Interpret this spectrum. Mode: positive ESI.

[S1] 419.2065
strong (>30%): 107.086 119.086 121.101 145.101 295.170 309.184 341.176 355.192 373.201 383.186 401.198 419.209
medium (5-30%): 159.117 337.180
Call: The ion is C23H31O7+. Estimated probability 0.99. Observed at 453 s.
Peak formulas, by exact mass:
  107.086 = C8H11+
  119.086 = C9H11+
  121.101 = C9H13+
  145.101 = C11H13+
  159.117 = C12H15+
  295.170 = C20H23O2+
  309.184 = C21H25O2+
  337.180 = C22H25O3+
  341.176 = C21H25O4+
  355.192 = C22H27O4+
  373.201 = C22H29O5+
  383.186 = C23H27O5+
  419.209 = C23H31O7+ precursor
Structure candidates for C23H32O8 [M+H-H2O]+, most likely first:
  30% CC1(C)C(O)CC(O)C2(C)C1CC(=O)C1(C)C2CCC2(C)C(C(=O)O)OC(=O)C3OC321
  70% none of these

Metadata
Source given for the study: environmental samples
Mass spectrometer: Q Exactive
Extract: solid phase extraction (PPL), methanol
Material: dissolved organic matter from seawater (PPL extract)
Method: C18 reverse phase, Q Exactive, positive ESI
Dataset: Lab ETNP 2017 and 2018
MassIVE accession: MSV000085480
